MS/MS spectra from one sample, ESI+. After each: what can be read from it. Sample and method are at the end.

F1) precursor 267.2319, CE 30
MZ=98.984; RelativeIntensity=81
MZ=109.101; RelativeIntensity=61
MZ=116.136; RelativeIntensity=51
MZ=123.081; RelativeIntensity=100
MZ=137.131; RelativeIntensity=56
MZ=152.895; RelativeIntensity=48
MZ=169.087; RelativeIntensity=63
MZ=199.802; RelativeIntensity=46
Tentative composition C17H31O2+. Much of the strong signal is not assigned to this ion. The spectrum may be mixed. Retention 2.2 min.

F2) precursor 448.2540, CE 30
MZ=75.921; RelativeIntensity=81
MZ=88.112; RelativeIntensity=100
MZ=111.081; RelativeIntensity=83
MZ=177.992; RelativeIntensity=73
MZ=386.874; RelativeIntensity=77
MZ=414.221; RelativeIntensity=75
Ion formula C21H38NO9+; adduct and structure open. A better scan would help confirm this. Much of the strong signal is not assigned to this ion. The spectrum may be mixed. Retention 2.2 min.

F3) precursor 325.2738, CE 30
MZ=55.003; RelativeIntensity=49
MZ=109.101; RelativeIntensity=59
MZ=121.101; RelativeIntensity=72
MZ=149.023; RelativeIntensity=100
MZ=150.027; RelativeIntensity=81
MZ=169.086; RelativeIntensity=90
Tentative composition C20H37O3+. A better scan would help confirm this. The spectrum may be mixed. Retention 2.2 min.

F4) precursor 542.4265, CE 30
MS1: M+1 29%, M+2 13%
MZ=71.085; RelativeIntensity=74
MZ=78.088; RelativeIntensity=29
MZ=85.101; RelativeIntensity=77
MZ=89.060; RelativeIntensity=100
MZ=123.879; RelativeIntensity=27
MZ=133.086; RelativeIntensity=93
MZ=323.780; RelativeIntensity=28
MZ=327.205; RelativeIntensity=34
[M+NH4]+ of C27H56O9; a weak lead is CCCCCCCCCCCOCCOCCOCCOCCOCCOCCOCCOCCO or something close to it. Class: Organooxygen compounds. Retention 2.2 min.
Structure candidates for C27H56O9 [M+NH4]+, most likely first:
- CCCCCCCCCCCOCCOCCOCCOCCOCCOCCOCCOCCO (0.52)
- CCCCCCCCCCCCOCOCCOCCOCCOCCOCCOCCOCCO (0.04)
- CCCCCCCCCCCCCOC(O)COCCOCCOCCOCCOCCOCCO (in silico) (0.03)
- not listed (0.41)
Annotated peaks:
- m/z 133.086 C6H13O3+
- m/z 89.060 C4H9O2+
- m/z 85.101 C6H13+
- m/z 71.085 C5H11+

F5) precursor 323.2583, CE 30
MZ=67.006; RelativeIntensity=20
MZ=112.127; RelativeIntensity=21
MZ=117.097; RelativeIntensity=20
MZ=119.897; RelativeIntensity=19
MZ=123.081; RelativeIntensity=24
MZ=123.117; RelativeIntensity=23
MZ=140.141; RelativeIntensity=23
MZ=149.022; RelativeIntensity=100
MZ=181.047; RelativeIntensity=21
Tentative composition C20H35O3+. A better scan would help confirm this. The spectrum may be mixed. Retention 2.2 min.

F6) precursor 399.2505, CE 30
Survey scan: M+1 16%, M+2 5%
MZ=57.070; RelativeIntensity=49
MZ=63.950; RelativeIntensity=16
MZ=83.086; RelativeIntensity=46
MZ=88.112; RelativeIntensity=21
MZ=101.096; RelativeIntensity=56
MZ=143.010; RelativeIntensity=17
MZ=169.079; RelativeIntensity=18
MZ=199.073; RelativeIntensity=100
Likely Tri(butoxyethyl)phosphate, CCCCOCCOP(=O)(OCCOCCCC)OCCOCCCC (C18H39O7P, [M+H]+). Class: Organic phosphoric acids and derivatives. Retention 2.2 min.
Structure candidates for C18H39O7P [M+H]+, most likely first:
- Tri(butoxyethyl)phosphate, CCCCOCCOP(=O)(OCCOCCCC)OCCOCCCC (0.81)
- tris[2-(2-methylpropoxy)ethyl] phosphate, CC(C)COCCOP(=O)(OCCOCC(C)C)OCCOCC(C)C (0.04)
- not listed (0.15)
Annotated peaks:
- m/z 199.073 C6H16O5P+
- m/z 143.010 C2H8O5P+
- m/z 101.096 C6H13O+ from *CCOCCCC
- m/z 83.086 C6H11+
- m/z 57.070 C4H9+ from *CCCC

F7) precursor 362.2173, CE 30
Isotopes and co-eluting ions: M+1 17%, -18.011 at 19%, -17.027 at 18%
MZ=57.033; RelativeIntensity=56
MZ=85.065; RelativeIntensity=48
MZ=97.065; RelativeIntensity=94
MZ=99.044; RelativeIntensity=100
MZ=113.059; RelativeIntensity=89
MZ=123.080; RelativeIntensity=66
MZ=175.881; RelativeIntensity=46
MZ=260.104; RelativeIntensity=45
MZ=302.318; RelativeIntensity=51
Tentative composition C17H32NO7+. Retention 2.2 min.
Structure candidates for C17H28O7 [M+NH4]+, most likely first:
- [6-oxo-6-(2-prop-2-enoyloxyethoxy)hexyl] 6-hydroxyhexanoate, C=CC(=O)OCCOC(=O)CCCCCOC(=O)CCCCCO (0.15)
- not listed (0.85)
Annotated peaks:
- m/z 123.080 C8H11O+
- m/z 113.059 C6H9O2+
- m/z 99.044 C5H7O2+
- m/z 97.065 C6H9O+
- m/z 85.065 C5H9O+
- m/z 57.033 C3H5O+

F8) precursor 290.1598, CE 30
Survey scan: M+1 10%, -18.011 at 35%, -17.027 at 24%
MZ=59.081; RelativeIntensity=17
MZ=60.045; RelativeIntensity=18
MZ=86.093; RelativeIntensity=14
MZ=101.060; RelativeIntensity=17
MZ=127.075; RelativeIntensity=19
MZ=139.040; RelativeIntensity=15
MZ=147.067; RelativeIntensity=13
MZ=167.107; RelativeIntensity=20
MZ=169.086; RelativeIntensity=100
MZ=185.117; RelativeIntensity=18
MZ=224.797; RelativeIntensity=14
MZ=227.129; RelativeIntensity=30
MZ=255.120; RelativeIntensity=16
Ion C13H24NO6+, likely [M+NH4]+ of C13H20O6; structure open. Retention 2.2 min.
Annotated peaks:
- m/z 185.117 C10H17O3+
- m/z 169.086 C9H13O3+
- m/z 167.107 C10H15O2+
- m/z 139.040 C7H7O3+
- m/z 127.075 C7H11O2+
- m/z 101.060 C5H9O2+

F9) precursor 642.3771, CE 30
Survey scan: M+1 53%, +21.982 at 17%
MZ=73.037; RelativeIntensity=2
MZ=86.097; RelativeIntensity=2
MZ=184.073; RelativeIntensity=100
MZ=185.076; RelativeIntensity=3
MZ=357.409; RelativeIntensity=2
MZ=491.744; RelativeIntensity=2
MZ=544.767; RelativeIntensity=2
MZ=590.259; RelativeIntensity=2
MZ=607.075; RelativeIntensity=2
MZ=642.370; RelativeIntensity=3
Tentative composition C33H57NO9P+. Retention 2.2 min.
Annotated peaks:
- m/z 642.370 C33H57NO9P+ precursor
- m/z 184.073 C5H15NO4P+

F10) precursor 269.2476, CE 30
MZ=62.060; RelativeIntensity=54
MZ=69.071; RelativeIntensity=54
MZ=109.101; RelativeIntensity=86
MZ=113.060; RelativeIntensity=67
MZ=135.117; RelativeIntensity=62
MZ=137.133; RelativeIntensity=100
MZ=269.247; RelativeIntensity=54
Tentative composition C17H33O2+. The spectrum may be mixed. Retention 2.2 min.
Structure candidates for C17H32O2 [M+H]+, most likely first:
- 2,4-Heptadecanedione, CCCCCCCCCCCCCC(=O)CC(C)=O (0.10)
- [(E)-10-methyltetradec-8-enyl] acetate, CCCCC(C)C=CCCCCCCCOC(C)=O (0.03)
- not listed (0.87)
Annotated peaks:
- m/z 269.247 C17H33O2+ precursor
- m/z 137.133 C10H17+
- m/z 135.117 C10H15+
- m/z 113.060 C6H9O2+
- m/z 109.101 C8H13+
- m/z 69.071 C5H9+

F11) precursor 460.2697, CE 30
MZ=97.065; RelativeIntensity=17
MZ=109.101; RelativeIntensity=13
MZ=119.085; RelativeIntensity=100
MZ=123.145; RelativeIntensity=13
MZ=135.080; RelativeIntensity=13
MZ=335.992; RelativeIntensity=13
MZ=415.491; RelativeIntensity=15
Tentative composition C26H38NO6+. A better scan would help confirm this. The spectrum may be mixed. Retention 2.2 min.
Annotated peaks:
- m/z 135.080 C9H11O+
- m/z 119.085 C9H11+
- m/z 109.101 C8H13+
- m/z 97.065 C6H9O+

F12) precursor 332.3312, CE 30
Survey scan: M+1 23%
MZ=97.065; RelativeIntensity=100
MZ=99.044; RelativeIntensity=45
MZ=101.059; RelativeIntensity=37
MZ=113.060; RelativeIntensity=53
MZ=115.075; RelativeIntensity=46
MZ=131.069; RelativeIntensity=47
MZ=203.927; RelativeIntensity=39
Ion formula C23H42N+; adduct and structure open. A better scan would help confirm this. Much of the strong signal is not assigned to this ion. Retention 2.2 min.

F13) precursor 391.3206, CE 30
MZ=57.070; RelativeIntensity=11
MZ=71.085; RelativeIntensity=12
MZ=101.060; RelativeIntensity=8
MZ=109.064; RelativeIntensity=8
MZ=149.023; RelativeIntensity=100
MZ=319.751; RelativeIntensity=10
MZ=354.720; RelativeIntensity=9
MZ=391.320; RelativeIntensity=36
Ion formula C25H43O3+; adduct and structure open. A better scan would help confirm this. The spectrum may be mixed. Retention 2.2 min.

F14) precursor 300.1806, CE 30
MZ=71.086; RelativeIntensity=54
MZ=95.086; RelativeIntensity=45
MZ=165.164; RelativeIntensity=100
Tentative composition C15H26NO5+. The spectrum may be mixed. Retention 2.2 min.
Annotated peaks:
- m/z 165.164 C12H21+
- m/z 95.086 C7H11+
- m/z 71.086 C5H11+

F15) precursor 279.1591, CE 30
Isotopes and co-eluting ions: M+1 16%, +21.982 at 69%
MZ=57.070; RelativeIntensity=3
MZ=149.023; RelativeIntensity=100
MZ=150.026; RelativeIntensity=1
[M+H]+ of C16H22O4; a weak lead is Dibutyl phthalate, CCCCOC(=O)c1ccccc1C(=O)OCCCC or something close to it. Class: Benzene and substituted derivatives. Retention 2.3 min.
Structure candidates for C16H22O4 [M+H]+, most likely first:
- Dibutyl phthalate, CCCCOC(=O)c1ccccc1C(=O)OCCCC (0.55)
- Diisobutyl phthalate, CC(C)COC(=O)c1ccccc1C(=O)OCC(C)C (0.11)
- not listed (0.34)
Annotated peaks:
- m/z 149.023 C8H5O3+

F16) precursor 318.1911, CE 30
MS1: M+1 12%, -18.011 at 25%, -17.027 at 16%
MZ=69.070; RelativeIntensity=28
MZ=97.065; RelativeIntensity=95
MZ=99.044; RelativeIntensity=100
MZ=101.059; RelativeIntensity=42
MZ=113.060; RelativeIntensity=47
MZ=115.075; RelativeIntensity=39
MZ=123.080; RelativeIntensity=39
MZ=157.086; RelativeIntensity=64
Tentative composition C15H28NO6+. Retention 2.3 min.
Annotated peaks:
- m/z 157.086 C8H13O3+
- m/z 123.080 C8H11O+
- m/z 115.075 C6H11O2+
- m/z 113.060 C6H9O2+
- m/z 101.059 C5H9O2+
- m/z 99.044 C5H7O2+
- m/z 97.065 C6H9O+
- m/z 69.070 C5H9+

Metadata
Organism or sample type: Caenorhabditis elegans
Acquired on: Thermo Orbitrap ID-X Tribrid
Study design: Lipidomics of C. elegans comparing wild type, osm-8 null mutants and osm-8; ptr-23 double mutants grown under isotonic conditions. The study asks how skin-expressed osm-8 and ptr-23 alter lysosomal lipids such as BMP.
Method: positive mode lipidomics, C18
Medium: NGM plates with OP50, 51 mM NaCl
Genotype: osm-8(dr170) mutant
Material: whole worms (day 1 adults)
Time: day 1 adult
Project: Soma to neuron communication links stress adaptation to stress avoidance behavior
